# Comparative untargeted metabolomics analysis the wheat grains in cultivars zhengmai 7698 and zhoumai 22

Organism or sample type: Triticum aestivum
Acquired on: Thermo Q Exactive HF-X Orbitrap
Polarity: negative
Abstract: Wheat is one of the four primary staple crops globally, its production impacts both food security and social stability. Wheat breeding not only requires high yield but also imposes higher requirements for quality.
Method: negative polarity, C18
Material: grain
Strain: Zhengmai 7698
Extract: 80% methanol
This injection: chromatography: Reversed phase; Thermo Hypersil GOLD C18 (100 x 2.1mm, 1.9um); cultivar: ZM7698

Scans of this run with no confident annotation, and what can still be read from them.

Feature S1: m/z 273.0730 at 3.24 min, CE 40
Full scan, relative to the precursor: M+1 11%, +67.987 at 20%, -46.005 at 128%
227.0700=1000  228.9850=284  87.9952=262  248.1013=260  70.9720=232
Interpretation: Tentative composition C10H13N2O7-. This scan alone may not settle the call.

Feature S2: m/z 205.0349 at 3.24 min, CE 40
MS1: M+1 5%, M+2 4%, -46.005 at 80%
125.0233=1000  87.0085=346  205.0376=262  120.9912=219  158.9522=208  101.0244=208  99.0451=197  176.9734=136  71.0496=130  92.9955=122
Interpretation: Tentative composition C7H9O7-. Likely class: Carboxylic acids and derivatives.
Assigned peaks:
- 125.0233 C6H5O3-
- 101.0244 C4H5O3-
- 99.0451 C5H7O2-
- 87.0085 C3H3O3-
- 71.0496 C4H7O-

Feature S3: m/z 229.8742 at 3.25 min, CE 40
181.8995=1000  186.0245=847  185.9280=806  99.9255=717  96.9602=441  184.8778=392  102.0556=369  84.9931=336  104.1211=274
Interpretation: Likely inorganic or metal-containing ion. This scan alone may not settle the call. The spectrum may be mixed.

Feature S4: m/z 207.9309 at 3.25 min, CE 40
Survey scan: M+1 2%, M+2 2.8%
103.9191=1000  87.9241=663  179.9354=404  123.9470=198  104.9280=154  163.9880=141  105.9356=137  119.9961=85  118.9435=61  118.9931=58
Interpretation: Likely inorganic or metal-containing ion.

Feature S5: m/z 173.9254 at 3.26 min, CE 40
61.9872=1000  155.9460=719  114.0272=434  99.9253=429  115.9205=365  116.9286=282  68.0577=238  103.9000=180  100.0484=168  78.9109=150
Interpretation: Likely inorganic or metal-containing ion. The spectrum may be mixed.

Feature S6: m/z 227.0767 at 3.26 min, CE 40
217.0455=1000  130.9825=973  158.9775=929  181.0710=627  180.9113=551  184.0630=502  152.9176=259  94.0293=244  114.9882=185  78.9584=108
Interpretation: Ion formula C7H15O8-; adduct and structure open. Another ion of the same compound would help confirm this. Some main peaks are unassigned, so the spectrum may be mixed. The spectrum may be mixed.

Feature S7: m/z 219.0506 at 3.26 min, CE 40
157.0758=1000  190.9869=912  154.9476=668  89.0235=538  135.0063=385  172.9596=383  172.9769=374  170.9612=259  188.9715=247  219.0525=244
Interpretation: Tentative composition C8H11O7-. Another ion of the same compound would help confirm this. Some main peaks are unassigned, so the spectrum may be mixed. The spectrum may be mixed.

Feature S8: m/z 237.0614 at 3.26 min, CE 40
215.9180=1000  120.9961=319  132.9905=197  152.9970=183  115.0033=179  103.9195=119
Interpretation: Tentative composition C8H13O8-. This scan alone may not settle the call. Some main peaks are unassigned, so the spectrum may be mixed. The spectrum may be mixed.

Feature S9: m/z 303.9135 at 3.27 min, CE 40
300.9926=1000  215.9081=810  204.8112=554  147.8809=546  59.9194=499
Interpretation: Likely inorganic or metal-containing ion. The spectrum may be mixed.

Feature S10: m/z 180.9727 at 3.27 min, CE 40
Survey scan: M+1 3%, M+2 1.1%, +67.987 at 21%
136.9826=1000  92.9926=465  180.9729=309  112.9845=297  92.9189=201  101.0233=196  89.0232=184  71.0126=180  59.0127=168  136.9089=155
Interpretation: Likely inorganic or metal-containing ion.

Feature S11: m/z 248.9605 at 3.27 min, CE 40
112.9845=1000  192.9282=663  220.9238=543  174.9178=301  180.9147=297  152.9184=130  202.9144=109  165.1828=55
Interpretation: Likely inorganic or metal-containing ion. The spectrum may be mixed.

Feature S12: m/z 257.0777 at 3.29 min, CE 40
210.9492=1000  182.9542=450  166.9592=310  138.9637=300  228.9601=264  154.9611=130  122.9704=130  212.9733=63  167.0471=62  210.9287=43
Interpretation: Likely inorganic or metal-containing ion. The spectrum may be mixed.

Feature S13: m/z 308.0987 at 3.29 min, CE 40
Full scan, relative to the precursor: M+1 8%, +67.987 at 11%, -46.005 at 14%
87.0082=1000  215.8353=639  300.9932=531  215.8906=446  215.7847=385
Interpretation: Tentative composition C11H18NO9-. Some main peaks are unassigned, so the spectrum may be mixed.

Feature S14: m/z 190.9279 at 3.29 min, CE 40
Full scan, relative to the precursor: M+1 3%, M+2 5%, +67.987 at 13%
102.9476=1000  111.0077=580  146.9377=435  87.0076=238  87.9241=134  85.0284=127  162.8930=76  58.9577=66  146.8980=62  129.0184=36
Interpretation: Likely inorganic or metal-containing ion.

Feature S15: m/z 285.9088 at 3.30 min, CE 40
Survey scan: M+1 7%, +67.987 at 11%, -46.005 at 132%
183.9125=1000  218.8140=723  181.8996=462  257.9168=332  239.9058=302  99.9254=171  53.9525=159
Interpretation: Likely inorganic or metal-containing ion.

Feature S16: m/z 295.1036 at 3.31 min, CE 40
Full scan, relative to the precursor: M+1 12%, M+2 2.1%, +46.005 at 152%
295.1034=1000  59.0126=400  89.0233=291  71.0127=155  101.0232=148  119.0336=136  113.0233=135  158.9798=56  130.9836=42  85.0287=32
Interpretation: Not annotated.

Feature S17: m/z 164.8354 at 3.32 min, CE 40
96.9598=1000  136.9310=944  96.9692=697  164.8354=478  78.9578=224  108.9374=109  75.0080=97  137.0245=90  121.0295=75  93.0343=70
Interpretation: Likely inorganic or metal-containing ion. The spectrum may be mixed.

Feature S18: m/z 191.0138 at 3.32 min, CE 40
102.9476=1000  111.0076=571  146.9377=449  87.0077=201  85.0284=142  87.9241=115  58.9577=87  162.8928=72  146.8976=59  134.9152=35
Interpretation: No annotation. The spectrum may be mixed.

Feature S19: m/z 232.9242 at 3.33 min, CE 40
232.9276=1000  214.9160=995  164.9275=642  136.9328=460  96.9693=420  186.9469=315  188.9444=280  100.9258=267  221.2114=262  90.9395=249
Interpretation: Likely inorganic or metal-containing ion. The spectrum may be mixed.

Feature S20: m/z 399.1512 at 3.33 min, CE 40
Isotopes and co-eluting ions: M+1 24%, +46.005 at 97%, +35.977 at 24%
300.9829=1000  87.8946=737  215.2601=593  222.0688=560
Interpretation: Tentative composition C15H27O12-. This scan alone may not settle the call. Some main peaks are unassigned, so the spectrum may be mixed.

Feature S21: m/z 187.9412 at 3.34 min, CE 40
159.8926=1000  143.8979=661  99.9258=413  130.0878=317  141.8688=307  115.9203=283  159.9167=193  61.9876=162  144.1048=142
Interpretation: Likely inorganic or metal-containing ion. The spectrum may be mixed.

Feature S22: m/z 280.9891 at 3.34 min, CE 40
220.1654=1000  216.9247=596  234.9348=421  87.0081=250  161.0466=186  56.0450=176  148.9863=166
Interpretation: Likely inorganic or metal-containing ion. This scan alone may not settle the call. The spectrum may be mixed.

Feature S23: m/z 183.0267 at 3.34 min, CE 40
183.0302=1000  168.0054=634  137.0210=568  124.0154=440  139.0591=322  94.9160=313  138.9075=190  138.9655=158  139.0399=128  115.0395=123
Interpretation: Mass differences fit CH2O2 to 137.0210. The spectrum may be mixed.

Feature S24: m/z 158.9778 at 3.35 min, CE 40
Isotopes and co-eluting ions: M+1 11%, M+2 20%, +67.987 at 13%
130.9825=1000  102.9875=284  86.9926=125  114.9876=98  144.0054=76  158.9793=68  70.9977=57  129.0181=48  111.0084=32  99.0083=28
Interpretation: Probably not a sample metabolite as such: magnesium adduct ion, MgC3H3O6-.

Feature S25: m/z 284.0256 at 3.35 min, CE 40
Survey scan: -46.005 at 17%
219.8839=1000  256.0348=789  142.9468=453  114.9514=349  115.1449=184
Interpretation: Likely inorganic or metal-containing ion.

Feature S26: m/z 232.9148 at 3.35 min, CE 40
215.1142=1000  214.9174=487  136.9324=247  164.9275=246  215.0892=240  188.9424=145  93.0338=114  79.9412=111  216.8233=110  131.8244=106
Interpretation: Likely inorganic or metal-containing ion. The spectrum may be mixed.

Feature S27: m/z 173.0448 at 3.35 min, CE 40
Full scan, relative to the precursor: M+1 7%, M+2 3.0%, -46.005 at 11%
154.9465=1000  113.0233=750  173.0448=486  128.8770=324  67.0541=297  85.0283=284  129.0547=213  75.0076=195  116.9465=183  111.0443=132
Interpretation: Tentative composition C7H9O5-.
Assigned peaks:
- 173.0448 C7H9O5- precursor
- 129.0547 C6H9O3-
- 113.0233 C5H5O3-
- 111.0443 C6H7O2-
- 85.0283 C4H5O2-
- 75.0076 C2H3O3-
- 67.0541 C5H7-

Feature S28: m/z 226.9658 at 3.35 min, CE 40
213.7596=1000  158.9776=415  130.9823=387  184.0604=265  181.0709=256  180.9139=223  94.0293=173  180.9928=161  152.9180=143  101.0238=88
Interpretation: Not annotated. The spectrum may be mixed.

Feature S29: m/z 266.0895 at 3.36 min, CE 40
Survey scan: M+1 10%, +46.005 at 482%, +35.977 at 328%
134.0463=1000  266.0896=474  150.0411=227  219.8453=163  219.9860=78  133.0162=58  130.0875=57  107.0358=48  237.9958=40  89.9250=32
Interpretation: [M-H]- of C10H13N5O4; probably Adenosine, Nc1ncnc2c1ncn2C1OC(CO)C(O)C1O or a near isomer.
Chance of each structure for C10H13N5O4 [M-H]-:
- Adenosine, Nc1ncnc2c1ncn2C1OC(CO)C(O)C1O 0.25
- Nc1nncc2c1ncn2C1OC(CO)C(O)C1O 0.03
- something else 0.72
Assigned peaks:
- 266.0896 C10H12N5O4- precursor
- 150.0411 C5H4N5O-
- 134.0463 C5H4N5-
- 107.0358 C4H3N4-

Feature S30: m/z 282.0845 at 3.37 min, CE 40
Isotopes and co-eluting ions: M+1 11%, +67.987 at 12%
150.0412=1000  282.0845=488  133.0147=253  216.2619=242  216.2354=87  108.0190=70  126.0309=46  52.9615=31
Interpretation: Tentatively Guanosine, Nc1nc2c(ncn2C2OC(CO)C(O)C2O)c(=O)[nH]1 or a related isomer (C10H13N5O5, [M-H]-).
Chance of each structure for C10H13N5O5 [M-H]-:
- Guanosine, Nc1nc2c(ncn2C2OC(CO)C(O)C2O)c(=O)[nH]1 0.19
- Nc1nc2c(ncn2CC2OC(O)C(O)C2O)c(=O)[nH]1 0.04
- Crotonoside, Nc1nc(O)nc2c1ncn2C1OC(CO)C(O)C1O 0.04
- something else 0.73
Assigned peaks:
- 282.0845 C10H12N5O5- precursor
- 150.0412 C5H4N5O-
- 126.0309 C4H4N3O2-
- 108.0190 C4H2N3O-
